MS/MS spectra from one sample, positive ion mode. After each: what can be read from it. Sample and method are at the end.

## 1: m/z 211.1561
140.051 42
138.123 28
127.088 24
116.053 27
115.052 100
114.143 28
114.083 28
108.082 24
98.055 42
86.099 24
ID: Small ions: 108.082 C7H10N+. No confident formula. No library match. Elutes at 0.1 min.

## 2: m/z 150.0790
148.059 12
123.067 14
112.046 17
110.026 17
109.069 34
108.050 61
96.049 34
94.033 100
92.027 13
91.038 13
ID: Neutral losses: HCN to 123.067. No confident formula. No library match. Elutes at 2.0 min.

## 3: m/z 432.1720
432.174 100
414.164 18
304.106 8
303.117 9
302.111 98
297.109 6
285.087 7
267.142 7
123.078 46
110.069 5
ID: Formula candidates: C22H24F2N3O4+ (90% of fragment height). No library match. Elutes at 2.1 min.

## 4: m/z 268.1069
149.055 10 C4H9N2O4+
138.070 18
137.053 22
136.058 100
122.063 26
119.022 40
110.058 26
97.059 11
95.060 11 C5H7N2+
94.023 11
ID: [M+H]+ of C10H13N5O4; best candidate, uncertain: Adenosine, Nc1ncnc2c1ncn2C1OC(CO)C(O)C1O. This scan alone may not settle the call. Estimated probability 0.68. Elutes at 2.6 min.
Chance of each structure for C10H13N5O4 [M+H]+: Adenosine, Nc1ncnc2c1ncn2C1OC(CO)C(O)C1O (68%) | something else (32%)

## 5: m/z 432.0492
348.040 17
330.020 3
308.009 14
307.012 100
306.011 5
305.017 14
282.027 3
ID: Formula candidates: C20H15ClNO8+ (79% of fragment height). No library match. Elutes at 2.9 min.

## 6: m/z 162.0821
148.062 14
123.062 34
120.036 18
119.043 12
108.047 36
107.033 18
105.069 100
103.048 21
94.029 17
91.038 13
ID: Neutral losses: C3H6 to 120.036. No confident formula. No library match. Elutes at 2.9 min.

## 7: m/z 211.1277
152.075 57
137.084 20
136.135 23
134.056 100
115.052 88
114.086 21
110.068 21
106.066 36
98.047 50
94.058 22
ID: No confident formula. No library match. Elutes at 3.1 min.

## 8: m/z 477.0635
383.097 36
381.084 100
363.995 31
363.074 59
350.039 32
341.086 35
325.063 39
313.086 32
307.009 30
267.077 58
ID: Formula candidates: C17H21N2O10S2+ (96% of fragment height). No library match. Elutes at 3.1 min.

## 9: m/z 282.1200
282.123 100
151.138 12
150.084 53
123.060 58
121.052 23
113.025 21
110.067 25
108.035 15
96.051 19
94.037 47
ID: Tentative composition C11H16N5O4+. This scan alone may not settle the call. Elutes at 3.5 min.

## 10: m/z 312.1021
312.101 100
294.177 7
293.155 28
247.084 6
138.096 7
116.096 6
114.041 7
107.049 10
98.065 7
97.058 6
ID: No confident formula. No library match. Elutes at 3.7 min.

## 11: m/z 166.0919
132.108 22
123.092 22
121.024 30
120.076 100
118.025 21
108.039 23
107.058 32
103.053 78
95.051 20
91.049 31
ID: No confident formula. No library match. Elutes at 3.9 min.

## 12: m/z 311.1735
311.176 66 precursor
294.160 27
293.163 100 C19H21N2O+
162.076 10
124.068 7
123.080 26 C8H11O+
122.060 9 C7H8NO+
107.047 23
105.067 6 C3H9N2O2+
97.007 6
ID: Tentative composition C19H23N2O2+. This scan alone may not settle the call. Estimated probability 0.75. Elutes at 3.9 min.

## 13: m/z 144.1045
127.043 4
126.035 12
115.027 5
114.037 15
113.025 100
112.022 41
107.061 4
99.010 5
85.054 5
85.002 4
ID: The ion is C7H14NO2+. Much of the strong signal is not assigned to this ion. Elutes at 4.0 min.

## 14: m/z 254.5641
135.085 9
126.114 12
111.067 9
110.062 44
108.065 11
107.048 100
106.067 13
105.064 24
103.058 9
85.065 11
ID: No confident formula. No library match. Elutes at 4.1 min.

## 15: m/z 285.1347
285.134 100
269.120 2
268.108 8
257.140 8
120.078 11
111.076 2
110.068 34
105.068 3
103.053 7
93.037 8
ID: Tentative composition C15H17N4O2+. Elutes at 4.4 min.

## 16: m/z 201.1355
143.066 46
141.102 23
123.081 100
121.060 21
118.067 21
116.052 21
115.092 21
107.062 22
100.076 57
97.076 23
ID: No confident formula. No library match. Elutes at 4.4 min.

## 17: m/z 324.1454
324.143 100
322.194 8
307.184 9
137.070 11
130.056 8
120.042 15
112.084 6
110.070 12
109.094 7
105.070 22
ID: No confident formula. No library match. Elutes at 4.4 min.

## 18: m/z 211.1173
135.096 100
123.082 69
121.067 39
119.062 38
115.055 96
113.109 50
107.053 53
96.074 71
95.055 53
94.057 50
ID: Small ions: 123.082 C8H11O+, 113.109 C6H13N2+. No confident formula. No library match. Elutes at 4.4 min.

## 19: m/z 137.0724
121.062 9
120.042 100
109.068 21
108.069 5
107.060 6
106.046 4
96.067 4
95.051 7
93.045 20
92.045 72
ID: The ion is C7H9N2O+. Much of the strong signal is not assigned to this ion. Elutes at 4.5 min.

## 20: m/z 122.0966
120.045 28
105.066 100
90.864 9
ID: The ion is C8H12N+. Elutes at 4.6 min.

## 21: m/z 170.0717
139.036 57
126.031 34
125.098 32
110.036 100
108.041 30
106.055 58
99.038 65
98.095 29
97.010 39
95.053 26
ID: Neutral losses: CH2O2 + H2O to 106.055. No confident formula. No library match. Elutes at 4.6 min.

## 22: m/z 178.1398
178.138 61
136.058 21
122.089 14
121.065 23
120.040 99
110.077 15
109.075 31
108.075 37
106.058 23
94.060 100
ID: No confident formula. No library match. Elutes at 4.6 min.

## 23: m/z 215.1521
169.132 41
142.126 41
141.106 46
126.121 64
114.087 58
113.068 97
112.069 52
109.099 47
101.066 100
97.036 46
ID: No confident formula. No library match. Elutes at 4.8 min.

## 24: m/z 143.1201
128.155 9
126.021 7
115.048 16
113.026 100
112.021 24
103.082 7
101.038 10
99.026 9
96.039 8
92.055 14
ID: Tentative composition C7H15N2O+. This scan alone may not settle the call. Much of the strong signal is not assigned to this ion. Elutes at 4.9 min.

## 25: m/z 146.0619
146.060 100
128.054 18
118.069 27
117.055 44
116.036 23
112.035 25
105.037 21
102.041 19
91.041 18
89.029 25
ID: Tentative composition C9H8NO+. Elutes at 5.2 min.

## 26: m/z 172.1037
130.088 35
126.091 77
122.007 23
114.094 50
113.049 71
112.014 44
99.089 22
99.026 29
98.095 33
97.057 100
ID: Small ions: 98.095 C6H12N+. No confident formula. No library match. Elutes at 5.2 min.

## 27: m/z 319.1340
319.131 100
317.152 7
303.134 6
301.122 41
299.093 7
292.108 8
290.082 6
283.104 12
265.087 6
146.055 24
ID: Neutral losses: H2O to 301.122. No confident formula. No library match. Elutes at 5.2 min.

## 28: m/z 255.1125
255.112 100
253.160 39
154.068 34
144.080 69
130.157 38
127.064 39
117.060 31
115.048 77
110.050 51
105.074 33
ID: No confident formula. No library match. Elutes at 5.3 min.

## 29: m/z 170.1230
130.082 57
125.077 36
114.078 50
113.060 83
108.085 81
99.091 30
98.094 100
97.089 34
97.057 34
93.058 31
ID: No confident formula. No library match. Elutes at 5.4 min.

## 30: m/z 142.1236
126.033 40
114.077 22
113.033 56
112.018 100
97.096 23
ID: Tentative composition C8H16NO+. Much of the strong signal is not assigned to this ion. Elutes at 5.5 min.

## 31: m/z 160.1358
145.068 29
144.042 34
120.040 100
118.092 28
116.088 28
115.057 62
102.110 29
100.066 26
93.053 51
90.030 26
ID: Tentative composition C8H18NO2+. Another ion of the same compound would help confirm this. Much of the strong signal is not assigned to this ion. Elutes at 5.5 min.

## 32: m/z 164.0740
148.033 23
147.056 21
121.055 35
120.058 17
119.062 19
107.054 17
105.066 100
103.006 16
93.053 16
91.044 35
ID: No confident formula. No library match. Elutes at 5.7 min.

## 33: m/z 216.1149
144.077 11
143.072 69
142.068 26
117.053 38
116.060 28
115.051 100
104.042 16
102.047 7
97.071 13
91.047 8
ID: Tentative composition C12H14N3O+. Much of the strong signal is not assigned to this ion. Elutes at 5.7 min.

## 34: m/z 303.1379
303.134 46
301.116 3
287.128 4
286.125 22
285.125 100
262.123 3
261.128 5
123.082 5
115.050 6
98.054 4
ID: Neutral losses: H2O to 285.125. Small ions: 123.082 C8H11O+. No confident formula. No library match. Elutes at 5.8 min.

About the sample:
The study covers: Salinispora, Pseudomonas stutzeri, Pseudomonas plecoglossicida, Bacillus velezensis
Acquired on: micrOTOF-Q II
Preparation in this study: Cultivation in A1 liquid medium, ethyl acetate extraction, LC-MS on micrOTOF-Q II.
This injection: medium: A1 liquid medium; extract: ethyl acetate; material: culture extract
Title: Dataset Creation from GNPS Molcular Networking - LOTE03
